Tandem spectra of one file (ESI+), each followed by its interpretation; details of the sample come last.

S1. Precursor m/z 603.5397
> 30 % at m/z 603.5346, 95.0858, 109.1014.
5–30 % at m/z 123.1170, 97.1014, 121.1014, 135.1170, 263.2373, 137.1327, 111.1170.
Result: By mass alone: 137.1327 C10H17+, 135.1170 C10H15+, 123.1170 C9H15+, 121.1014 C9H13+, 111.1170 C8H15+, 109.1014 C8H13+, 97.1014 C7H13+, 95.0858 C7H11+. Eluted at 2934 s.

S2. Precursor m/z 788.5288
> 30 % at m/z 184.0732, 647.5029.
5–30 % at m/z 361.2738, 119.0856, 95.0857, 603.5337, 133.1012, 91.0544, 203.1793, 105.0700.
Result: By mass alone: 133.1012 C10H13+, 119.0856 C9H11+, 105.0700 C8H9+, 95.0857 C7H11+, 91.0544 C7H7+. Eluted at 2937 s.

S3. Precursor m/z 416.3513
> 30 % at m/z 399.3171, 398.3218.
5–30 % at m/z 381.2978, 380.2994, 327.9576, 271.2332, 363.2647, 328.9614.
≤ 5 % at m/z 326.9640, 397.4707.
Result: Ion formula C27H46NO2+; adduct and structure open. A better scan would help confirm this. Eluted at 2972 s.

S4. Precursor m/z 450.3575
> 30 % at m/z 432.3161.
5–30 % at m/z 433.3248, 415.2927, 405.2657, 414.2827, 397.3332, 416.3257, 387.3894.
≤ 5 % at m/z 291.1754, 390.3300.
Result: Tentative composition C27H48NO4+. Some main peaks are unassigned, so the spectrum may be mixed. Eluted at 2987 s.

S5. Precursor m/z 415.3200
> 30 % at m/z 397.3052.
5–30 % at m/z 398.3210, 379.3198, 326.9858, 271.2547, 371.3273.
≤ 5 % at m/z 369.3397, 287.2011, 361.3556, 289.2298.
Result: Ion C27H43O3+, likely [M+H]+ of C27H42O3; structure open. Eluted at 2987 s.

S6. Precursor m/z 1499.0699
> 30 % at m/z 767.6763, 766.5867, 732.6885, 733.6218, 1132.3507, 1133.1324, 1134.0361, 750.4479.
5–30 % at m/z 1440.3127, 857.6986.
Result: Tentative composition C83H154NO17P2+. Some main peaks are unassigned, so the spectrum may be mixed. Eluted at 3076 s.

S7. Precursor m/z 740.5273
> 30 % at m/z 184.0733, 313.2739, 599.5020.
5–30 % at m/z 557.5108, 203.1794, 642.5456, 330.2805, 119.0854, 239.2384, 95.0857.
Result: By mass alone: 119.0854 C9H11+, 95.0857 C7H11+. Eluted at 3122 s.

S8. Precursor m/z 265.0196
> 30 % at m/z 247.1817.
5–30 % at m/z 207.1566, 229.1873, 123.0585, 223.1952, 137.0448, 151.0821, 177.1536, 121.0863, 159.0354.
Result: No annotation. Eluted at 3236 s.

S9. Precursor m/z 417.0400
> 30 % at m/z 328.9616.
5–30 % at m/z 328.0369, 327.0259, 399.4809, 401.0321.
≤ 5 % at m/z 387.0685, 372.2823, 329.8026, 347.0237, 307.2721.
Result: Likely inorganic or metal-containing ion. A better scan would help confirm this. Confidence 0.78. Eluted at 3239 s.

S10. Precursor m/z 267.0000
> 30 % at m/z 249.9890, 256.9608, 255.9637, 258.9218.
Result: Likely inorganic or metal-containing ion. Confidence 0.65. Eluted at 3241 s.

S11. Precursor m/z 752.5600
> 30 % at m/z 390.2795 [C27H36NO+], 611.5520 [C38H76O3P+].
5–30 % at m/z 363.3099, 364.2466, 734.5945, 365.2579 [C21H35NO4+•], 391.2395 [C23H36O3P+], 389.3368, 388.2833 [C24H38NO3+], 366.2542.
Result: Tentative composition C43H79NO7P+. Likely class: Glycerophospholipids. A better scan would help confirm this. Confidence 0.75. Eluted at 3370 s.

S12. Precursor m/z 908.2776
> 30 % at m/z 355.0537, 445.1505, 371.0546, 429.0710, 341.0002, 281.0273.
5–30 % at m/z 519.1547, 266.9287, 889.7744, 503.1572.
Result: Likely siloxane background ion. A better scan would help confirm this. Confidence 0.93. Eluted at 3612 s.

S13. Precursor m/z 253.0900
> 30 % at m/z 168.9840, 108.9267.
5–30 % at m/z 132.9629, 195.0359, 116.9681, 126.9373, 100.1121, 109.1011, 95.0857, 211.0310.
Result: By mass alone: 109.1011 C8H13+, 95.0857 C7H11+. Eluted at 3687 s.

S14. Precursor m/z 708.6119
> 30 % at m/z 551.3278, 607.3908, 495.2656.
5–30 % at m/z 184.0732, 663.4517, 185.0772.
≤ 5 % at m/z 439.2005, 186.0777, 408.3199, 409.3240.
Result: Tentative composition C43H82NO6+. The call may need more than this one scan. Some main peaks are unassigned, so the spectrum may be mixed. Eluted at 3768 s.

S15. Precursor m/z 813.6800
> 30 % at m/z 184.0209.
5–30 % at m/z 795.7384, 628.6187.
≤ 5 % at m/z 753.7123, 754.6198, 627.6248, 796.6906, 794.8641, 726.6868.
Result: Tentative composition C47H94N2O6P+. A better scan would help confirm this. Some main peaks are unassigned, so the spectrum may be mixed. Eluted at 4006 s.

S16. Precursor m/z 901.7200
> 30 % at m/z 901.7248 [precursor], 621.4853.
5–30 % at m/z 599.5032, 619.4699.
≤ 5 % at m/z 623.5009, 601.5182, 597.4877, 95.0857 [C7H11+], 263.2370 [C18H31O+], 644.4714.
Result: Tentative composition C57H98NaO6+. Eluted at 4137 s.

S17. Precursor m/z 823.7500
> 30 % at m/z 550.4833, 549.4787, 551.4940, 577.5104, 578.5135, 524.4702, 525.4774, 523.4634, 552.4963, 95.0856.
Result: By mass alone: 95.0856 C7H11+. Eluted at 4156 s.

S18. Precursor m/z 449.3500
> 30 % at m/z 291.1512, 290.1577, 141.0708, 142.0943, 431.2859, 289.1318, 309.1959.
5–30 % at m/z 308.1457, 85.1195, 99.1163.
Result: By mass alone: 99.1163 C7H15+. Eluted at 4391 s.

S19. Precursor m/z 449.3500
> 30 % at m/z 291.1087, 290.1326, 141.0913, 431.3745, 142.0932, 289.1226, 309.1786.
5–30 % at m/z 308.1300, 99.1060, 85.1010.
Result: By mass alone: 141.0913 C8H13O2+, 85.1010 C6H13+. Eluted at 4519 s.

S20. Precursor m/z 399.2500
> 30 % at m/z 199.0729 [C6H16O5P+].
5–30 % at m/z 299.1621 [C12H28O6P+], 143.0105 [C2H8O5P+], 111.0441 [C6H7O2+], 101.0962 [C6H13O+], 267.1205, 129.0547 [C6H9O3+], 381.3169, 98.9844 [H4O4P+], 193.0832.
Result: [M+H]+ of C18H39O7P; probably Tri(butoxyethyl)phosphate, CCCCOCCOP(=O)(OCCOCCCC)OCCOCCCC or a near isomer. Likely class: Organic phosphoric acids and derivatives. Confidence 0.88. Eluted at 5094 s.
Possible structures for C18H39O7P [M+H]+ (probability): Tri(butoxyethyl)phosphate, CCCCOCCOP(=O)(OCCOCCCC)OCCOCCCC, p=44% | something else, p=56%

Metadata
Organism: Mus musculus
Instrument: LTQ Orbitrap Velos
This injection: material: lung; time: 7 days; method: lipidomics LC-MS/MS positive mode, LTQ Orbitrap Velos
Study: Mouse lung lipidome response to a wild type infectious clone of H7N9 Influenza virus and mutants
